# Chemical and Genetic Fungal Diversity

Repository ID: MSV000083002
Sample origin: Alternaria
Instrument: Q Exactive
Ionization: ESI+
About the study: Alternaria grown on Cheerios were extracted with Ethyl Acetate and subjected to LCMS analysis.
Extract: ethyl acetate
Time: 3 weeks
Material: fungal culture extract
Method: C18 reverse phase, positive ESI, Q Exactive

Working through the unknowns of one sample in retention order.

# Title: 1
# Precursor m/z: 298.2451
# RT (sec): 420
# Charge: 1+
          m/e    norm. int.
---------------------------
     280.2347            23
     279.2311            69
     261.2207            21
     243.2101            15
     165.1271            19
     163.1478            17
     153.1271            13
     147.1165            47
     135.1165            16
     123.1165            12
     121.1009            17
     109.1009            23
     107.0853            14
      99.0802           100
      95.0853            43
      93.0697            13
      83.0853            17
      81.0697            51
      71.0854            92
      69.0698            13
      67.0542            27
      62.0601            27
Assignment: Ion formula C18H33O3+; adduct and structure open. The selected precursor is its M+1 isotope peak. (p = 0.98)

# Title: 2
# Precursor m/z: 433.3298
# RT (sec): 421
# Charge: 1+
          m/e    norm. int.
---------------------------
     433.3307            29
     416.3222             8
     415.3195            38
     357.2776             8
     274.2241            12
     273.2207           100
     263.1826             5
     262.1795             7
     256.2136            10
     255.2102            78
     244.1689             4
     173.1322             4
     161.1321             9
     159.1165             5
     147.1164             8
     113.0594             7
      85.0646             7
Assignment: Tentatively Barbourgenin, CC1C2C(CC3C4CCC5CC(O)CCC5(C)C4CCC32C)OC12CCC(CO)CO2 or a related isomer (C27H44O4, [M+H]+). (p = 0.50).
Assigned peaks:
  433.3307 = C27H45O4+ precursor
  415.3195 = C27H43O3+
  357.2776 = C24H37O2+
  273.2207 = C19H29O+
  255.2102 = C19H27+
  173.1322 = C13H17+
  161.1321 = C12H17+
  159.1165 = C12H15+
  147.1164 = C11H15+
  113.0594 = C6H9O2+
  85.0646 = C5H9O+

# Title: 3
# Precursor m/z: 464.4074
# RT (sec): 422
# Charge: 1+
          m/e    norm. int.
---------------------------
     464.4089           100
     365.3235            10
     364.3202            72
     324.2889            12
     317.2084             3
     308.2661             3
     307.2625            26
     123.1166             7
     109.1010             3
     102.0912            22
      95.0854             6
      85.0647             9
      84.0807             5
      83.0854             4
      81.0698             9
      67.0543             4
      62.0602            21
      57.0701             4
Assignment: Likely formula C29H53NO3 ([M+H]+, ion C29H54NO3+). (p = 0.82).
Structure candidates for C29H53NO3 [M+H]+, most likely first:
  20% CCCCCC=CCC=CCCCCCCCC(=O)OCCN1C(C)(C)CC(O)CC1(C)C (in silico)
  80% something else
Assigned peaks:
  464.4089 = C29H54NO3+ precursor
  364.3202 = C23H42NO2+
  324.2889 = C20H38NO2+
  307.2625 = C20H35O2+
  123.1166 = C9H15+
  109.1010 = C8H13+
  102.0912 = C5H12NO+
  95.0854 = C7H11+
  85.0647 = C5H9O+
  84.0807 = C5H10N+
  83.0854 = C6H11+
  81.0698 = C6H9+
  67.0543 = C5H7+
  62.0602 = C2H8NO+
  57.0701 = C4H9+

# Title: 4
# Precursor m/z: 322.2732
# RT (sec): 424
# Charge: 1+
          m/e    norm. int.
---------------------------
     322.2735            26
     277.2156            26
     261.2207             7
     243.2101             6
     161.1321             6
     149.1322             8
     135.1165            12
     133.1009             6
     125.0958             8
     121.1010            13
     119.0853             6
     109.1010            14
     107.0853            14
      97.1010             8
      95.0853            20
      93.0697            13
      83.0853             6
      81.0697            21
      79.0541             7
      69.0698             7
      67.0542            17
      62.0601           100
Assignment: A weak lead: NAE 18:3, C20H35NO2, [M+H]+. (p = 0.95).
Assigned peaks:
  322.2735 = C20H36NO2+ precursor
  277.2156 = C18H29O2+
  261.2207 = C18H29O+
  243.2101 = C18H27+
  161.1321 = C12H17+
  149.1322 = C11H17+
  135.1165 = C10H15+
  133.1009 = C10H13+
  125.0958 = C8H13O+
  119.0853 = C9H11+
  109.1010 = C8H13+
  107.0853 = C8H11+
  97.1010 = C7H13+
  95.0853 = C7H11+
  93.0697 = C7H9+
  83.0853 = C6H11+
  81.0697 = C6H9+
  79.0541 = C6H7+
  69.0698 = C5H9+
  67.0542 = C5H7+
  62.0601 = C2H8NO+

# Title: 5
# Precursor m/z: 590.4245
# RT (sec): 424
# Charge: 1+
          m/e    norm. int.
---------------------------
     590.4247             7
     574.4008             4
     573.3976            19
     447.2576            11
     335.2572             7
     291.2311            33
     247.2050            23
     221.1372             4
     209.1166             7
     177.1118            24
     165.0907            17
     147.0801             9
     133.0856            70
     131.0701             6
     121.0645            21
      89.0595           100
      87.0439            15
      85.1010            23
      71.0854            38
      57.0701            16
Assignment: Tentatively CCCCCCCCCc1ccc(OCCOCCOCCOCCOCCOCCOCCOCCO)cc1 or a related isomer (C31H56O9, [M+NH4]+). Class: Phenol ethers. (p = 0.52).
Structure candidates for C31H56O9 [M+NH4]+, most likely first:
  30% CCCCCCCCCc1ccc(OCCOCCOCCOCCOCCOCCOCCOCCO)cc1
  20% CCCCCCC(C)(C)c1ccc(OCCOCCOCCOCCOCCOCCOCCOCCO)cc1
  50% something else
Assigned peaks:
  590.4247 = C31H60NO9+ precursor
  573.3976 = C31H57O9+
  447.2576 = C22H39O9+
  291.2311 = C19H31O2+
  247.2050 = C17H27O+
  209.1166 = C12H17O3+
  165.0907 = C10H13O2+
  147.0801 = C10H11O+
  131.0701 = C6H11O3+
  121.0645 = C8H9O+
  87.0439 = C4H7O2+
  85.1010 = C6H13+
  71.0854 = C5H11+
  57.0701 = C4H9+

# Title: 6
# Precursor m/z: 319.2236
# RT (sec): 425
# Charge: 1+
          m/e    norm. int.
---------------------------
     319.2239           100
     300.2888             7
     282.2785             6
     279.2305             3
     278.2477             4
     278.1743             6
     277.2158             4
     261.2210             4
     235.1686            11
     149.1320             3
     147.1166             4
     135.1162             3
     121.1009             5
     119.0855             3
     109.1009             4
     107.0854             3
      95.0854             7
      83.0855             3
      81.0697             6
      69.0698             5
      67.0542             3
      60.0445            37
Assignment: Best ion formula, uncertain: C18H32NaO3+. This scan alone may not settle the call.

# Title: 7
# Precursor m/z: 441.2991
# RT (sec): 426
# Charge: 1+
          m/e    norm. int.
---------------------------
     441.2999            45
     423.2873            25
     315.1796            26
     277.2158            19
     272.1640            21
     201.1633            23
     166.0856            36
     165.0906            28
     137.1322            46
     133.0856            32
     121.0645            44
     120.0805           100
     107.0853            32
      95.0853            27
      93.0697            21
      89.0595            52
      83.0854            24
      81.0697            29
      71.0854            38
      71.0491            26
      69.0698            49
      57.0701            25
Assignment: By mass alone: 137.1322 C10H17+, 133.0856 C6H13O3+, 121.0645 C8H9O+, 120.0805 C8H10N+, 107.0853 C8H11+, 95.0853 C7H11+, 93.0697 C7H9+, 89.0595 C4H9O2+, 83.0854 C6H11+, 81.0697 C6H9+, 71.0854 C5H11+, 71.0491 C4H7O+, 69.0698 C5H9+, 57.0701 C4H9+. Formula: undetermined. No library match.

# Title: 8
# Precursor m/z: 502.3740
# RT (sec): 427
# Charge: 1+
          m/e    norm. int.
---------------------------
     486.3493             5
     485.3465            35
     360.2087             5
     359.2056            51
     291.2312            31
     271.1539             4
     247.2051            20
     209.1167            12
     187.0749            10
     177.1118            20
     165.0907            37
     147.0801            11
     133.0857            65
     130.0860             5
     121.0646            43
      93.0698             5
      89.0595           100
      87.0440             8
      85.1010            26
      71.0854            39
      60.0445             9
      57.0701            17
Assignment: Tentatively CCCCCCCCCc1ccc(OCCOCCOCCOCCOCCOCCO)cc1 or a related isomer (C27H48O7, [M+NH4]+). Class: Benzene and substituted derivatives. (p = 0.51).
Structure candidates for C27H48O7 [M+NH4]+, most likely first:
  21% CCCCCCC(C)(C)c1ccc(OCCOCCOCCOCCOCCOCCO)cc1
  14% CCCCCCCCCc1ccc(OCCOCCOCCOCCOCCOCCO)cc1
  65% something else
Assigned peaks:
  485.3465 = C27H49O7+
  359.2056 = C18H31O7+
  271.1539 = C14H23O5+
  247.2051 = C17H27O+
  209.1167 = C12H17O3+
  187.0749 = C12H11O2+
  165.0907 = C10H13O2+
  147.0801 = C10H11O+
  121.0646 = C8H9O+
  93.0698 = C7H9+
  87.0440 = C4H7O2+
  85.1010 = C6H13+
  71.0854 = C5H11+
  57.0701 = C4H9+
